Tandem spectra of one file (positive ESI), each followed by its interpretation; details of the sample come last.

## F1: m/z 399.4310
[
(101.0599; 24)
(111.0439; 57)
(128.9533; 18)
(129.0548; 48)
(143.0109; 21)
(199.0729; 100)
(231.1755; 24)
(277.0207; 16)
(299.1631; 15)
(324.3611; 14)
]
Low-mass fragments fit 129.0548 C6H9O3+, 111.0439 C6H7O2+, 101.0599 C5H9O2+. No formula scored well. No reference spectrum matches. Observed at 2322 s.

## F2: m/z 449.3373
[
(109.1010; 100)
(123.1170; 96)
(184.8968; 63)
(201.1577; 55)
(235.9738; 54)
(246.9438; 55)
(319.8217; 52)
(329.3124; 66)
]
Ion formula probably C26H45N2O4+. Observed at 2340 s.

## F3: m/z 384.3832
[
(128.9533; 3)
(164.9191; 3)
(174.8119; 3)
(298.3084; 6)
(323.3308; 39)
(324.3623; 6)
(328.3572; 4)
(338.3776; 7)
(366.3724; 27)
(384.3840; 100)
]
Likely formula C24H49NO2 ([M+H]+, ion C24H50NO2+). (p = 0.78). Observed at 2345 s.
Structure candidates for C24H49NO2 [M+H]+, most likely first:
- NAE 22:0, CCCCCCCCCCCCCCCCCCCCCC(=O)NCCO (29%)
- other (71%)
Peaks:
- 384.3840: precursor
- 366.3724: C24H48NO+ (loss of H2O)
- 338.3776: C23H48N+ (loss of CH2O2)
- 328.3572: C21H46NO+ (loss of C3H4O)
- 324.3623: C22H46N+ (loss of C2H4O2)
- 323.3308: C22H43O+ (loss of C2H7NO)

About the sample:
Species: Homo sapiens
Acquired on: LTQ Orbitrap Velos
Study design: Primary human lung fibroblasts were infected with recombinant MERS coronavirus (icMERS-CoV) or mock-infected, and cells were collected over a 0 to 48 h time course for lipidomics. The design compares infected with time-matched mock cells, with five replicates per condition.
Run details: method: lipidomics LC-MS/MS, positive mode, HSS T3, LTQ Orbitrap Velos; time: 36 h; material: primary lung fibroblasts; treatment: icMERS-CoV infection
Data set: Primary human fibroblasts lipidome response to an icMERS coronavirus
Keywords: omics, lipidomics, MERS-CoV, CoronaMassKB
